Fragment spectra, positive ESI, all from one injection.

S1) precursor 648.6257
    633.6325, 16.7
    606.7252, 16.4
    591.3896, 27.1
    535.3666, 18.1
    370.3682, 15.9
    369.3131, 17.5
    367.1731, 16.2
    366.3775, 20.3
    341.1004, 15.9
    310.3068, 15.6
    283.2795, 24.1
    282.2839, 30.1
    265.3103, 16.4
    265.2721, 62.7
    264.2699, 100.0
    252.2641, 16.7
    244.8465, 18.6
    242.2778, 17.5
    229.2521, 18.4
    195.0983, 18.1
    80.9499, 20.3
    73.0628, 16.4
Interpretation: Best ion formula, uncertain: C42H82NO3+. Some main peaks are unassigned, so the spectrum may be mixed. Retention time: 747 s.

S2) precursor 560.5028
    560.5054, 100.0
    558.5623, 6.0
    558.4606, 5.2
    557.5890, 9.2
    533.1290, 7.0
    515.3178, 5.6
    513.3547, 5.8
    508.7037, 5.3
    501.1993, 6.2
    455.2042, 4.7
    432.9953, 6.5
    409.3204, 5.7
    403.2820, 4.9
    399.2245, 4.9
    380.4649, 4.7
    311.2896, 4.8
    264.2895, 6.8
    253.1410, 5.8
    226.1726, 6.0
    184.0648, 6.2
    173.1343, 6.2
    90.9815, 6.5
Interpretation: The ion is C34H67NNaO3+. Another ion of the same compound would help confirm this. Retention time: 753 s.

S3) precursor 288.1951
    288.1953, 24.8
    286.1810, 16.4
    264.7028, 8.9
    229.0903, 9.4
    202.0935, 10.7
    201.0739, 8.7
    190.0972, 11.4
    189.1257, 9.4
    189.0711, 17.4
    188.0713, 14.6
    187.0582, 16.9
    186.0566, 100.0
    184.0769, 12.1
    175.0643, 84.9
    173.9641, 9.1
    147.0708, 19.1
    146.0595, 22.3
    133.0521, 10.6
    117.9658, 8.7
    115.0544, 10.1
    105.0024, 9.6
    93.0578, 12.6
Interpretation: Best ion formula, uncertain: C18H26NO2+. Retention time: 756 s.

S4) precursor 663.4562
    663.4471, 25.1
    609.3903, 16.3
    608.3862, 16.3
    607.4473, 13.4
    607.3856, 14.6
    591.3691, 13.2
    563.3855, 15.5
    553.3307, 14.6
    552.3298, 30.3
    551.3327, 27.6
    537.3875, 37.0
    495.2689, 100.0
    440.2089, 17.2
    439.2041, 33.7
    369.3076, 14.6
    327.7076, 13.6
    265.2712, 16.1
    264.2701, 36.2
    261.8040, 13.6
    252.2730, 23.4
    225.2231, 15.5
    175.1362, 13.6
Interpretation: Ion C42H64O4P+, likely [M+H]+ of C42H63O4P; structure open. Some main peaks are unassigned, so the spectrum may be mixed. Retention time: 769 s.

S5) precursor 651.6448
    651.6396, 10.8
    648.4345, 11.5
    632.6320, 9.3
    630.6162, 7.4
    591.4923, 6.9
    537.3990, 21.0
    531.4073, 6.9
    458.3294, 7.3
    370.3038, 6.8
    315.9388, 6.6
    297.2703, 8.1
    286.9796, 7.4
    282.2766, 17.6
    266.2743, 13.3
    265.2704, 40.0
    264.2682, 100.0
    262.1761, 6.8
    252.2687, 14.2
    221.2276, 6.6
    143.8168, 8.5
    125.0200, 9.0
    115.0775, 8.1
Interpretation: Tentatively the lipid Cer 42:1;O2 (C42H83NO3, [M+H]+). What was isolated is the M+1 isotope of that ion. Retention time: 782 s.

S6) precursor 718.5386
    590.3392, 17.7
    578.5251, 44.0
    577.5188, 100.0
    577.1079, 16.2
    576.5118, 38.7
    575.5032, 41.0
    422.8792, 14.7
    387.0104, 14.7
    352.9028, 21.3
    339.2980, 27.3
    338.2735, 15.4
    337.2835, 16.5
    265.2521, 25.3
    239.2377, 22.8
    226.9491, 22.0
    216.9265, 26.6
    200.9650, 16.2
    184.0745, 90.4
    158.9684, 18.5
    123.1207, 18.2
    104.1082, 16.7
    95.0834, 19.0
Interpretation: The ion is C39H77NO8P+. Retention time: 792 s.

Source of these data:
Study organism: Homo sapiens
Acquired on: maXis
Preparation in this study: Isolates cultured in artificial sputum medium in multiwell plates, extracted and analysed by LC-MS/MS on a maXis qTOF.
Medium: artificial sputum medium
Material: culture
Dataset: CF Strains ASM Media
Tags: Cystic Fibrosis, isolates, pathogen
